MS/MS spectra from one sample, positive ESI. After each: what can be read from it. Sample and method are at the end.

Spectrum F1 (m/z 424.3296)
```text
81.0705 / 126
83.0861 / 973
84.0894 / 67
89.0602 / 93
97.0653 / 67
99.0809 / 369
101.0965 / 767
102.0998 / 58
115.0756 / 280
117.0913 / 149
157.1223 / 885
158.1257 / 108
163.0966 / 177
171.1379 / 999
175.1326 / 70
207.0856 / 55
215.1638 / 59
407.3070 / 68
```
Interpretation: C21H46NO7+; most likely C21H42O7 as [M+NH4]+. No structure assigned. Confidence 0.90. It comes off at 274 s.
Candidates for C21H42O7 [M+NH4]+, with the chance of each: C=CCOCC(C)OCC(C)OCC(C)OCC(C)OCC(C)OCC(C)O: 17%; C=CCOCCCOCCCOCCCOCCCOCCCOCCCO (in silico): 4%; not listed: 79%
Annotated peaks: m/z 215.1638 C12H23O3+; m/z 175.1326 C9H19O3+; m/z 171.1379 C10H19O2+; m/z 163.0966 C7H15O4+; m/z 157.1223 C9H17O2+; m/z 117.0913 C6H13O2+; m/z 115.0756 C6H11O2+; m/z 101.0965 C6H13O+; m/z 99.0809 C6H11O+; m/z 97.0653 C6H9O+; m/z 89.0602 C4H9O2+; m/z 83.0861 C6H11+; m/z 81.0705 C6H9+

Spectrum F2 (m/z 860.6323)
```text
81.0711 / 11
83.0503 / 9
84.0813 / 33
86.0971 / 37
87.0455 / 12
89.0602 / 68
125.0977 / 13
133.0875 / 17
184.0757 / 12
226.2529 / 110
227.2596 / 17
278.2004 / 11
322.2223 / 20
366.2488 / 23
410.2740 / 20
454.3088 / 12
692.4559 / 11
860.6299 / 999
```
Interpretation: Fragments with one fitting formula: 89.0602 C4H9O2+, 86.0971 C5H12N+, 84.0813 C5H10N+. Often a marker: 89.0602 (polyethylene glycol unit), 84.0813 (lysine or pipecolate immonium); isomers are possible. It comes off at 275 s.

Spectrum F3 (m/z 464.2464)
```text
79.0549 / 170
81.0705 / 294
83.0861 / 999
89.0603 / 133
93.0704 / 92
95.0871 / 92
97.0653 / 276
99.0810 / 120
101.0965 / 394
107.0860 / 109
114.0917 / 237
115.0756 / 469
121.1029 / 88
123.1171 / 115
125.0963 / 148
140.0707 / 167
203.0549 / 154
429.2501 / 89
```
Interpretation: Ranked ion formulas (unconfirmed): C25H38NO5S+ 0.59; C21H38NO10+ 0.17; C19H39NNaO10+ 0.11. Top candidate: [M+H]+ of C25H37NO5S. If C25H38NO5S+: assigned ions: 140.0707 C7H10NO2+, 123.1171 C9H15+, 115.0756 C6H11O2+, 114.0917 C6H12NO+, 107.0860 C8H11+, 101.0965 C6H13O+, 99.0810 C6H11O+, 97.0653 C6H9O+, 93.0704 C7H9+, 83.0861 C6H11+, 81.0705 C6H9+, 79.0549 C6H7+. It comes off at 280 s.

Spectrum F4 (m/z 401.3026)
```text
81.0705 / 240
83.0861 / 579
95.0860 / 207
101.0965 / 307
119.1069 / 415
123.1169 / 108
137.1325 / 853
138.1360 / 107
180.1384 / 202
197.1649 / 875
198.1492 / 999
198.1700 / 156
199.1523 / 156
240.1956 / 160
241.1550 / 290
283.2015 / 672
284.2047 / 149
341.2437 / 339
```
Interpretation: Fragments with one fitting formula: 137.1325 C10H17+, 123.1169 C9H15+, 119.1069 C6H15O2+, 101.0965 C6H13O+, 95.0860 C7H11+, 83.0861 C6H11+, 81.0705 C6H9+. Ranked ion formulas (unconfirmed): C21H41N2O5+ 0.11. It comes off at 281 s.

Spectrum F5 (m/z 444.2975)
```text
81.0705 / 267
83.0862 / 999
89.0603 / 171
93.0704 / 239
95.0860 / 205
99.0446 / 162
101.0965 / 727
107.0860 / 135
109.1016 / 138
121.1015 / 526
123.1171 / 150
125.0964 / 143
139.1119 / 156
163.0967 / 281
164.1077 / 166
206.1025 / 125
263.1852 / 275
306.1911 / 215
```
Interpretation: C23H42NO7+; most likely C23H41NO7 as [M+H]+. No structure assigned. Confidence 0.83. It comes off at 281 s.
Annotated peaks: m/z 306.1911 C14H28NO6+; m/z 263.1852 C13H27O5+; m/z 206.1025 C8H16NO5+; m/z 164.1077 C10H14NO+; m/z 163.0967 C7H15O4+; m/z 139.1119 C9H15O+; m/z 123.1171 C9H15+; m/z 121.1015 C9H13+; m/z 109.1016 C8H13+; m/z 107.0860 C8H11+; m/z 101.0965 C6H13O+; m/z 99.0446 C5H7O2+; m/z 95.0860 C7H11+; m/z 93.0704 C7H9+; m/z 89.0603 C4H9O2+; m/z 83.0862 C6H11+; m/z 81.0705 C6H9+

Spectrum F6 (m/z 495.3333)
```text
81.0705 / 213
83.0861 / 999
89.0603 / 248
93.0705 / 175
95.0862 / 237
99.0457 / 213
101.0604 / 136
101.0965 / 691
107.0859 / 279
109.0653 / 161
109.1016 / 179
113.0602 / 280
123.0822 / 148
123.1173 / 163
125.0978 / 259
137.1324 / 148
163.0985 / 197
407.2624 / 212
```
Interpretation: Fragments with one fitting formula: 137.1324 C10H17+, 123.1173 C9H15+, 113.0602 C6H9O2+, 109.1016 C8H13+, 109.0653 C7H9O+, 107.0859 C8H11+, 101.0965 C6H13O+, 101.0604 C5H9O2+, 95.0862 C7H11+, 93.0705 C7H9+, 89.0603 C4H9O2+, 83.0861 C6H11+, 81.0705 C6H9+. Often a marker: 89.0603 (polyethylene glycol unit); isomers are possible. It comes off at 282 s.

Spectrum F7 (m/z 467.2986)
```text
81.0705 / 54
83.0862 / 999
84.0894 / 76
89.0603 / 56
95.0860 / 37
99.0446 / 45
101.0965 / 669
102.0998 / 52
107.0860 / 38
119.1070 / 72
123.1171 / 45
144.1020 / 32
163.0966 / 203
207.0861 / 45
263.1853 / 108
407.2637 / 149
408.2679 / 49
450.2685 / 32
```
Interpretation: Fragments with one fitting formula: 119.1070 C6H15O2+, 101.0965 C6H13O+, 89.0603 C4H9O2+, 83.0862 C6H11+, 81.0705 C6H9+. Ranked ion formulas (unconfirmed): C26H43O7+ 0.35. It comes off at 282 s.

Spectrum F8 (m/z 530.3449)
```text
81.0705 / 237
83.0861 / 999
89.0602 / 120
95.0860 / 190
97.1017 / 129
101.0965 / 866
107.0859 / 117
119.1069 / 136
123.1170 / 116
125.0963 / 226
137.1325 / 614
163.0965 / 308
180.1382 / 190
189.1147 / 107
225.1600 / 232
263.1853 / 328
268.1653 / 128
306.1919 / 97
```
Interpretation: Fragments with one fitting formula: 137.1325 C10H17+, 123.1170 C9H15+, 119.1069 C6H15O2+, 107.0859 C8H11+, 101.0965 C6H13O+, 97.1017 C7H13+, 95.0860 C7H11+, 89.0602 C4H9O2+, 83.0861 C6H11+, 81.0705 C6H9+. It comes off at 283 s.

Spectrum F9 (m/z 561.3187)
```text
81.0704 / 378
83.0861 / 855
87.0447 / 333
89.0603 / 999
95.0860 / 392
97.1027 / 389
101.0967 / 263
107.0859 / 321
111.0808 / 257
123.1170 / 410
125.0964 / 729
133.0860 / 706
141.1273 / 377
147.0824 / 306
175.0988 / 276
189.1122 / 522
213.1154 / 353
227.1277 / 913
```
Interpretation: Fragments with one fitting formula: 123.1170 C9H15+, 111.0808 C7H11O+, 107.0859 C8H11+, 101.0967 C6H13O+, 95.0860 C7H11+, 89.0603 C4H9O2+, 87.0447 C4H7O2+, 83.0861 C6H11+, 81.0704 C6H9+. Often a marker: 89.0603 (polyethylene glycol unit); isomers are possible. It comes off at 284 s.

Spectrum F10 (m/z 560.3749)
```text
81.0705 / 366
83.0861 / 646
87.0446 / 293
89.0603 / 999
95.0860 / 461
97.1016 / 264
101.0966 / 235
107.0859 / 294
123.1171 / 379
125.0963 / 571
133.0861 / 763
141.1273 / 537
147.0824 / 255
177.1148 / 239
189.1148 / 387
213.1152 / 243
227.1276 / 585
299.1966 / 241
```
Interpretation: Fragments with one fitting formula: 123.1171 C9H15+, 107.0859 C8H11+, 101.0966 C6H13O+, 97.1016 C7H13+, 95.0860 C7H11+, 89.0603 C4H9O2+, 87.0446 C4H7O2+, 83.0861 C6H11+, 81.0705 C6H9+. Often a marker: 89.0603 (polyethylene glycol unit); isomers are possible. It comes off at 285 s.

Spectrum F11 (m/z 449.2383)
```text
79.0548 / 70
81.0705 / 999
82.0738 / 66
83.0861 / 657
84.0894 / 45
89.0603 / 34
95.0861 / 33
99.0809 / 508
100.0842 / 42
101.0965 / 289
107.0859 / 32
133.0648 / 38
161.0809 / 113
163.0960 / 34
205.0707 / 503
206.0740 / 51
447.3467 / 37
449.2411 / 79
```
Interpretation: Tentative composition C21H37O10+. Another ion of the same compound would help confirm this. Confidence 0.77. It comes off at 286 s.
Annotated peaks: m/z 449.2411 precursor; m/z 205.0707 C8H13O6+; m/z 161.0809 C7H13O4+; m/z 101.0965 C6H13O+; m/z 99.0809 C6H11O+; m/z 83.0861 C6H11+; m/z 81.0705 C6H9+; m/z 79.0548 C6H7+

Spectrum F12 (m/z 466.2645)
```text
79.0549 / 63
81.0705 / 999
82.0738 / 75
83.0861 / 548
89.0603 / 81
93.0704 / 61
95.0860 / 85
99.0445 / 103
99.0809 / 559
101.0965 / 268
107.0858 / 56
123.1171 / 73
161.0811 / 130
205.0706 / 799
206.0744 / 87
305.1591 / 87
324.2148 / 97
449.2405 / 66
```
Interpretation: C21H40NO10+; most likely C21H36O10 as [M+NH4]+. No structure assigned. Confidence 0.79. It comes off at 286 s.
Annotated peaks: m/z 449.2405 C21H37O10+; m/z 305.1591 C14H25O7+; m/z 205.0706 C8H13O6+; m/z 161.0811 C7H13O4+; m/z 123.1171 C9H15+; m/z 107.0858 C8H11+; m/z 101.0965 C6H13O+; m/z 99.0809 C6H11O+; m/z 99.0445 C5H7O2+; m/z 95.0860 C7H11+; m/z 93.0704 C7H9+; m/z 89.0603 C4H9O2+; m/z 83.0861 C6H11+; m/z 81.0705 C6H9+; m/z 79.0549 C6H7+

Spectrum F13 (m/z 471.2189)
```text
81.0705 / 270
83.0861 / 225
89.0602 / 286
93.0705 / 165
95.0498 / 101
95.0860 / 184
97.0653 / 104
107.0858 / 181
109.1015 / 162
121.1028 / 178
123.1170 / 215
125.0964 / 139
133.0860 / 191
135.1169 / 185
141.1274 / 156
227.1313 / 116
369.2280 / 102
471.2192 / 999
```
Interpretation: C21H36NaO10+; most likely C21H36O10 as [M+Na]+. No structure assigned. Another ion of the same compound would help confirm this. Confidence 0.73. It comes off at 287 s.
Annotated peaks: m/z 471.2192 precursor; m/z 369.2280 C20H33O6+; m/z 141.1274 C9H17O+; m/z 135.1169 C10H15+; m/z 123.1170 C9H15+; m/z 109.1015 C8H13+; m/z 107.0858 C8H11+; m/z 97.0653 C6H9O+; m/z 95.0860 C7H11+; m/z 95.0498 C6H7O+; m/z 93.0705 C7H9+; m/z 89.0602 C4H9O2+; m/z 83.0861 C6H11+; m/z 81.0705 C6H9+

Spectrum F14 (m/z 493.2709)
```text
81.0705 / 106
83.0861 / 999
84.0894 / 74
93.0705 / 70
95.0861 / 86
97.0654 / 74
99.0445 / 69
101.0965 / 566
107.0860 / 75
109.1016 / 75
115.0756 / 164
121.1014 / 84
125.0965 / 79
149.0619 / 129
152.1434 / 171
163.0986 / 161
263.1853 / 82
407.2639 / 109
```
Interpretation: Fragments with one fitting formula: 152.1434 C10H18N+, 121.1014 C9H13+, 115.0756 C6H11O2+, 109.1016 C8H13+, 107.0860 C8H11+, 101.0965 C6H13O+, 99.0445 C5H7O2+, 97.0654 C6H9O+, 95.0861 C7H11+, 93.0705 C7H9+, 83.0861 C6H11+, 81.0705 C6H9+. It comes off at 288 s.

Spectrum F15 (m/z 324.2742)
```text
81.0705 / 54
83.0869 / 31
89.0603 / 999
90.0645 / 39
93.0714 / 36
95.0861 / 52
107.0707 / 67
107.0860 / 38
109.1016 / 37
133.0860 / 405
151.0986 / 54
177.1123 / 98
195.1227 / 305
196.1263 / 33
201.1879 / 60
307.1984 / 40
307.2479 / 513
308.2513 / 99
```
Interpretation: [M+NH4]+ of C16H34O5; best candidate, uncertain: CCCCCCCCOCCOCCOCCOCCO. Class: Organooxygen compounds. Confidence 0.69. It comes off at 288 s.
Candidates for C16H34O5 [M+NH4]+, with the chance of each: CCCCCCCCOCCOCCOCCOCCO: 69%; not listed: 31%
Annotated peaks: m/z 307.2479 C16H35O5+; m/z 195.1227 C8H19O5+; m/z 177.1123 C8H17O4+; m/z 107.0707 C4H11O3+; m/z 95.0861 C7H11+; m/z 89.0603 C4H9O2+; m/z 81.0705 C6H9+

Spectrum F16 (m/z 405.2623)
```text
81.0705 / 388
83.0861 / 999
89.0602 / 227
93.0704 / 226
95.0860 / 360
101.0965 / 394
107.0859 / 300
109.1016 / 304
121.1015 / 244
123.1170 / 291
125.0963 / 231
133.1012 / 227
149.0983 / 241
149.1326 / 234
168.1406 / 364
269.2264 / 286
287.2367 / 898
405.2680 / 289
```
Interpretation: Tentative composition C24H37O5+. Confidence 0.83. It comes off at 289 s.
Annotated peaks: m/z 405.2680 precursor; m/z 287.2367 C20H31O+; m/z 269.2264 C20H29+; m/z 149.1326 C11H17+; m/z 123.1170 C9H15+; m/z 121.1015 C9H13+; m/z 109.1016 C8H13+; m/z 107.0859 C8H11+; m/z 101.0965 C6H13O+; m/z 95.0860 C7H11+; m/z 93.0704 C7H9+; m/z 83.0861 C6H11+; m/z 81.0705 C6H9+

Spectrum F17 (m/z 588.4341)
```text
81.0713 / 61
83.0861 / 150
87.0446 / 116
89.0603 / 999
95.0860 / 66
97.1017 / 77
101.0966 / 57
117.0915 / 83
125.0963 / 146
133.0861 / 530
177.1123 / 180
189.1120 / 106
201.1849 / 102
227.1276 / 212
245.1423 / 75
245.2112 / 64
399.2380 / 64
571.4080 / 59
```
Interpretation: Tentative composition C28H62NO11+. The call may need more than this one scan. Confidence 0.58. It comes off at 291 s.
Candidates for C28H58O11 [M+NH4]+, with the chance of each: CCCCCCCCOCCOCCOCCOCCOCCOCCOCCOCCOCCOCCO: 23%; not listed: 77%
Annotated peaks: m/z 571.4080 C28H59O11+; m/z 245.2112 C14H29O3+; m/z 227.1276 C12H19O4+; m/z 201.1849 C12H25O2+; m/z 189.1120 C9H17O4+; m/z 177.1123 C8H17O4+; m/z 117.0915 C6H13O2+; m/z 101.0966 C6H13O+; m/z 97.1017 C7H13+; m/z 95.0860 C7H11+; m/z 89.0603 C4H9O2+; m/z 87.0446 C4H7O2+; m/z 83.0861 C6H11+

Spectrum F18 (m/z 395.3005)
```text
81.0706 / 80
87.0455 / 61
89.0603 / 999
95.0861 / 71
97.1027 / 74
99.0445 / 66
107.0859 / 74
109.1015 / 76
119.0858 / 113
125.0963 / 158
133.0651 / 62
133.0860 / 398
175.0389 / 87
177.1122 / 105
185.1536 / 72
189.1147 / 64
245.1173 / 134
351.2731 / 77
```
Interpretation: Tentative composition C20H43O7+. Another ion of the same compound would help confirm this. Confidence 0.89. It comes off at 291 s.
Annotated peaks: m/z 351.2731 C18H39O6+; m/z 185.1536 C11H21O2+; m/z 177.1122 C8H17O4+; m/z 133.0651 C9H9O+; m/z 119.0858 C9H11+; m/z 109.1015 C8H13+; m/z 107.0859 C8H11+; m/z 99.0445 C5H7O2+; m/z 95.0861 C7H11+; m/z 89.0603 C4H9O2+; m/z 81.0706 C6H9+

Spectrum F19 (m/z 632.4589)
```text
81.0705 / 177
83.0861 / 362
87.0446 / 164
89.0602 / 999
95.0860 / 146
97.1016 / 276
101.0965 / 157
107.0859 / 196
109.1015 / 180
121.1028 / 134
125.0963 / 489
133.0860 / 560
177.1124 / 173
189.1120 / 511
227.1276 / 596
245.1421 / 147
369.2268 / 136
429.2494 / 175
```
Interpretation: C30H66NO12+; most likely C30H62O12 as [M+NH4]+. No structure assigned. Class: Organooxygen compounds. Confidence 0.75. It comes off at 292 s.
Candidates for C30H62O12 [M+NH4]+, with the chance of each: CCCCCCCCOCCOCCOCCOCCOCCOCCOCCOCCOCCOCCOCCO: 37%; not listed: 63%
Annotated peaks: m/z 245.1421 C15H19NO2+•; m/z 227.1276 C12H19O4+; m/z 189.1120 C9H17O4+; m/z 177.1124 C8H17O4+; m/z 109.1015 C8H13+; m/z 107.0859 C8H11+; m/z 101.0965 C6H13O+; m/z 97.1016 C7H13+; m/z 95.0860 C7H11+; m/z 89.0602 C4H9O2+; m/z 87.0446 C4H7O2+; m/z 83.0861 C6H11+; m/z 81.0705 C6H9+

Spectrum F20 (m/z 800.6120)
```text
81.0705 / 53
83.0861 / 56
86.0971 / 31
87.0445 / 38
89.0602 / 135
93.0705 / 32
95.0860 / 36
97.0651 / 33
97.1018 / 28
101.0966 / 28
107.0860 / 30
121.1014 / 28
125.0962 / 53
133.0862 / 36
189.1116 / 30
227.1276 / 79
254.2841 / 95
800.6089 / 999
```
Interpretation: Fragments with one fitting formula: 121.1014 C9H13+, 107.0860 C8H11+, 101.0966 C6H13O+, 97.1018 C7H13+, 97.0651 C6H9O+, 95.0860 C7H11+, 93.0705 C7H9+, 89.0602 C4H9O2+, 87.0445 C4H7O2+, 86.0971 C5H12N+, 83.0861 C6H11+, 81.0705 C6H9+. Often a marker: 89.0602 (polyethylene glycol unit), 86.0971 (leucine or isoleucine immonium); isomers are possible. It comes off at 299 s.

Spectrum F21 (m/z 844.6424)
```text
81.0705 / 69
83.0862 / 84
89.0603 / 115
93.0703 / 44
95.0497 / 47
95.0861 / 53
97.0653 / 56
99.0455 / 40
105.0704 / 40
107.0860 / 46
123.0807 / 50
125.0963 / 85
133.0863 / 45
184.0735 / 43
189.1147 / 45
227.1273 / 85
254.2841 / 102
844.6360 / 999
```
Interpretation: Fragments with one fitting formula: 107.0860 C8H11+, 105.0704 C8H9+, 97.0653 C6H9O+, 95.0861 C7H11+, 95.0497 C6H7O+, 93.0703 C7H9+, 89.0603 C4H9O2+, 83.0862 C6H11+, 81.0705 C6H9+. Often a marker: 89.0603 (polyethylene glycol unit); isomers are possible. It comes off at 299 s.

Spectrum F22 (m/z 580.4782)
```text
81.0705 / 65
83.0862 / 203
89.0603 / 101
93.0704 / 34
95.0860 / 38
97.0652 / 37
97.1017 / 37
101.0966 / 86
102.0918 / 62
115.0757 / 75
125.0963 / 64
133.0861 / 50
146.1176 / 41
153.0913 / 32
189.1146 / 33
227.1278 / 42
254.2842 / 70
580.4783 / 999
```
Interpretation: Ranked ion formulas (unconfirmed): C31H66NO8+ 0.81. If C31H66NO8+: assigned ions: 254.2842 C17H36N+, 227.1278 C12H19O4+, 153.0913 C9H13O2+, 115.0757 C6H11O2+, 101.0966 C6H13O+, 97.1017 C7H13+, 97.0652 C6H9O+, 95.0860 C7H11+, 93.0704 C7H9+, 83.0862 C6H11+, 81.0705 C6H9+. It comes off at 299 s.

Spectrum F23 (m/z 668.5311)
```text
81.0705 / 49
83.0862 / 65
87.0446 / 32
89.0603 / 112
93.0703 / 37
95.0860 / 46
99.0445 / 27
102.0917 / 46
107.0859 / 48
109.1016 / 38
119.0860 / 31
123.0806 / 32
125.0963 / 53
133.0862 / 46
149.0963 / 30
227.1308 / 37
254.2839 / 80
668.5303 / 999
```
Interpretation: Fragments with one fitting formula: 149.0963 C10H13O+, 119.0860 C9H11+, 109.1016 C8H13+, 107.0859 C8H11+, 102.0917 C5H12NO+, 99.0445 C5H7O2+, 95.0860 C7H11+, 93.0703 C7H9+, 89.0603 C4H9O2+, 87.0446 C4H7O2+, 83.0862 C6H11+, 81.0705 C6H9+. Often a marker: 89.0603 (polyethylene glycol unit); isomers are possible. Ranked ion formulas (unconfirmed): C35H74NO10+ 0.15. It comes off at 300 s.

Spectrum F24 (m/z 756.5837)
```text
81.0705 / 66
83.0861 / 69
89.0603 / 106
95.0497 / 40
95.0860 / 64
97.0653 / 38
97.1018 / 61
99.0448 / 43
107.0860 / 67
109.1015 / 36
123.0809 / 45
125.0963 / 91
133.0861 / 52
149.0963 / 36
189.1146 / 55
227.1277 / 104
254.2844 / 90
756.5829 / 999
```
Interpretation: Fragments with one fitting formula: 109.1015 C8H13+, 107.0860 C8H11+, 99.0448 C5H7O2+, 97.1018 C7H13+, 97.0653 C6H9O+, 95.0860 C7H11+, 95.0497 C6H7O+, 89.0603 C4H9O2+, 83.0861 C6H11+, 81.0705 C6H9+. Often a marker: 89.0603 (polyethylene glycol unit); isomers are possible. Ranked ion formulas (unconfirmed): C39H82NO12+ 0.20. It comes off at 300 s.

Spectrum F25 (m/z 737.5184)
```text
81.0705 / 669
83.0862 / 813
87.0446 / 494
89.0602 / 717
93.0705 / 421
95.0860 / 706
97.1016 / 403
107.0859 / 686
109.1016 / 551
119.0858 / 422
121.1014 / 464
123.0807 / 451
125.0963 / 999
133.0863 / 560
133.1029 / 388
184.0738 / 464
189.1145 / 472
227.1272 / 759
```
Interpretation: Ranked ion formulas (unconfirmed): C42H73O10+ 0.82. Top candidate: [M+H]+ of C42H72O10. If C42H73O10+: peaks explained: 227.1272 C12H19O4+, 121.1014 C9H13+, 119.0858 C9H11+, 109.1016 C8H13+, 107.0859 C8H11+, 97.1016 C7H13+, 95.0860 C7H11+, 93.0705 C7H9+, 87.0446 C4H7O2+, 83.0862 C6H11+, 81.0705 C6H9+. It comes off at 300 s.

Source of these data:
Source given for the study: environmental samples
Mass spectrometer: Q Exactive
Study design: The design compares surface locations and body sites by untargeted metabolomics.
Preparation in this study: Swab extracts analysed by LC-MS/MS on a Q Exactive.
Area: back
Material: car surface swab
Title: MS Human habitat Group 3
